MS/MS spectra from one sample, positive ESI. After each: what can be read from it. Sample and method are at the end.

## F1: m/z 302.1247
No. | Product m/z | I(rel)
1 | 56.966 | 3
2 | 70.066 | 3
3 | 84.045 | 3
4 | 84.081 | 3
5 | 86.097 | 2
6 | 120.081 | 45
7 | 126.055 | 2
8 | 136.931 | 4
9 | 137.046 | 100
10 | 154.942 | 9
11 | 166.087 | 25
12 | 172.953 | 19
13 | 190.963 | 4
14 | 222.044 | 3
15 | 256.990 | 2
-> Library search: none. Tentative formulas, best first: C14H24NO2S2+ (score 0.13, explains 59%). By mass alone: 120.081 C8H10N+. Possible markers: 120.081 (phenylalanine immonium). Eluted at 37 s.

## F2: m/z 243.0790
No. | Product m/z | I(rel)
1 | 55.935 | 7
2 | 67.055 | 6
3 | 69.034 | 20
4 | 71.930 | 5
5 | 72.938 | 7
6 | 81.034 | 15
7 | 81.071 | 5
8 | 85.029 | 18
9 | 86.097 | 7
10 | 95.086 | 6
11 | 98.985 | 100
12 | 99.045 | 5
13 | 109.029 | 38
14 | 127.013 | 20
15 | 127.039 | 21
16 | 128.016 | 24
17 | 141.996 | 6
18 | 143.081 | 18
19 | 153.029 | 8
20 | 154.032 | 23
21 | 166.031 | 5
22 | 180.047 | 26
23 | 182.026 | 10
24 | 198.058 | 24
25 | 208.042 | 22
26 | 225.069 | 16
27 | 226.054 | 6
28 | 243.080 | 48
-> Likely iron adduct ion: FeC9H19N2O2+. Eluted at 37 s.

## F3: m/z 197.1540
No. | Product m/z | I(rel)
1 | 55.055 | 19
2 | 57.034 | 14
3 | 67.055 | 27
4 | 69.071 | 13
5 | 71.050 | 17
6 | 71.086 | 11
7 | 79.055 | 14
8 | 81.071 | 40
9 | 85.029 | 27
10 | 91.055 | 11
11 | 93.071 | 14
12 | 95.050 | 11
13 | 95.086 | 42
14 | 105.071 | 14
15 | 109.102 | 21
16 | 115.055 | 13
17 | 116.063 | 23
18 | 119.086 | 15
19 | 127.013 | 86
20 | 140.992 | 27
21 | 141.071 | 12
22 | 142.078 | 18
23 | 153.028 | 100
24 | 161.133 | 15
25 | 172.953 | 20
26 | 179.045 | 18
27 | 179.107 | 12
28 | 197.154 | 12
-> Ion formula C12H21O2+; adduct and structure open. Eluted at 38 s.

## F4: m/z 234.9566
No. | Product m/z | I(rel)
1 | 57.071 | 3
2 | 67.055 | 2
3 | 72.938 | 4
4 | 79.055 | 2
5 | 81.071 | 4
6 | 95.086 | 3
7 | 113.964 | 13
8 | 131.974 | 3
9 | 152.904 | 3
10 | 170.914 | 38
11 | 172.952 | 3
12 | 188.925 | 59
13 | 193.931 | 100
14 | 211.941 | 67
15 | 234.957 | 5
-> Reads as inorganic or metal-containing ion. Eluted at 38 s.

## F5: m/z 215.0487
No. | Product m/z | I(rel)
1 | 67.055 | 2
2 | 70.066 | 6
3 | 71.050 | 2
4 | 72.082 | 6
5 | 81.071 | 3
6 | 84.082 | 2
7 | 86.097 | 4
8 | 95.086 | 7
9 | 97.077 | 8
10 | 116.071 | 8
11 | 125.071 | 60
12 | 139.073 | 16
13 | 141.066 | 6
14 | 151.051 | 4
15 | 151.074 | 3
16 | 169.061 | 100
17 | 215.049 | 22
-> Ion formula probably C8H11N2O3S+. A better scan would help confirm this. Eluted at 38 s.
Fragment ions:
70.066: C4H8N+
95.086: C7H11+
97.077: C5H9N2+
116.071: C5H10NO2+ (C3HNOS lost)
125.071: C6H9N2O+ (C2H2O2S lost)
141.066: C6H9N2O2+ (C2H2OS lost)
151.051: C7H7N2O2+ (CH4OS lost)
169.061: C7H9N2O3+ (CH2S lost)
215.049: C8H11N2O3S+ precursor

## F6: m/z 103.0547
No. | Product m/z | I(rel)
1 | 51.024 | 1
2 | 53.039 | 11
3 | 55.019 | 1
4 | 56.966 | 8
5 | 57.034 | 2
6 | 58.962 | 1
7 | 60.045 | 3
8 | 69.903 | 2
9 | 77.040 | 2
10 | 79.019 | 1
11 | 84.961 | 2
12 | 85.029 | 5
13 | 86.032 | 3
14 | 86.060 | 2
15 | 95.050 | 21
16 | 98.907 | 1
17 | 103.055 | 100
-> Ion formula C8H7+; adduct and structure open. A better scan would help confirm this. Eluted at 38 s.

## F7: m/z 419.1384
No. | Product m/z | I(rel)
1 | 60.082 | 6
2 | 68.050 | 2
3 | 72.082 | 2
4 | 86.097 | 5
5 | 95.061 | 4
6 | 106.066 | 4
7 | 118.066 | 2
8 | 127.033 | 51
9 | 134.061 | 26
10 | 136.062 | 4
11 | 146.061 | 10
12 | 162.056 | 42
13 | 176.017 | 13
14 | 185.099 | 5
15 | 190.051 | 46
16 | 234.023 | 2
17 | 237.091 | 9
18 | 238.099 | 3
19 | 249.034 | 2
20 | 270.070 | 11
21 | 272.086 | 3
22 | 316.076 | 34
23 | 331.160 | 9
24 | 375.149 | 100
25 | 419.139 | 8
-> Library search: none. Tentative formulas, best first: C19H23N4O5S+ (score 0.68, explains 96%). Top candidate: [M+H]+ of C19H22N4O5S. Under C19H23N4O5S+: fragment formulas: 375.149 C18H23N4O3S+, 331.160 C17H23N4OS+, 316.076 C15H14N3O3S+, 190.051 C10H8NO3+, 176.017 C9H6NOS+, 162.056 C9H8NO2+, 146.061 C9H8NO+, 134.061 C8H8NO+, 127.033 C5H7N2S+, 106.066 C7H8N+, 86.097 C5H12N+, 60.082 C3H10N+. Eluted at 39 s.

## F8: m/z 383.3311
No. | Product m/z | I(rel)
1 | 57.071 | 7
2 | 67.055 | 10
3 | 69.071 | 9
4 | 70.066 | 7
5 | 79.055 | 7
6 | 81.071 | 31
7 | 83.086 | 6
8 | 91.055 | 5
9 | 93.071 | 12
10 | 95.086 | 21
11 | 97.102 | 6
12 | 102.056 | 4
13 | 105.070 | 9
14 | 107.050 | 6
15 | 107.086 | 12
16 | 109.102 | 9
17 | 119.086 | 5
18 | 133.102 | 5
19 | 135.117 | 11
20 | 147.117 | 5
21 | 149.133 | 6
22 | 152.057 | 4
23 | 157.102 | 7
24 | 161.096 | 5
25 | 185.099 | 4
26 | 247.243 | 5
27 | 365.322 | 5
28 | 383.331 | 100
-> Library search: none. Formula: undetermined. Neutral losses: H2O to 365.322. By mass alone: 157.102 C12H13+, 149.133 C11H17+, 147.117 C11H15+, 135.117 C10H15+, 133.102 C10H13+, 119.086 C9H11+, 109.102 C8H13+, 107.086 C8H11+, 107.050 C7H7O+, 105.070 C8H9+, 102.056 C4H8NO2+, 97.102 C7H13+, 95.086 C7H11+, 93.071 C7H9+, 91.055 C7H7+, 83.086 C6H11+, 81.071 C6H9+, 79.055 C6H7+, 70.066 C4H8N+, 69.071 C5H9+, 67.055 C5H7+, 57.071 C4H9+. Possible markers: 91.055 (benzyl or tropylium), 70.066 (proline immonium). Eluted at 41 s.

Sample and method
Organism: Mus musculus
MS platform: Q Exactive Plus
Study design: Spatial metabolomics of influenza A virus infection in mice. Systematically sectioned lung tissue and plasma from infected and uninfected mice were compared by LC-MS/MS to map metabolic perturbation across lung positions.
Sample: extract: methanol-water then dichloromethane-methanol; treatment: uninfected control; health: healthy; material: lung tissue; latitude and longitude as deposited: 35.19 N, 97.44 W; method: C8 reverse phase, positive polarity, ddMS2, Q Exactive Plus
Title: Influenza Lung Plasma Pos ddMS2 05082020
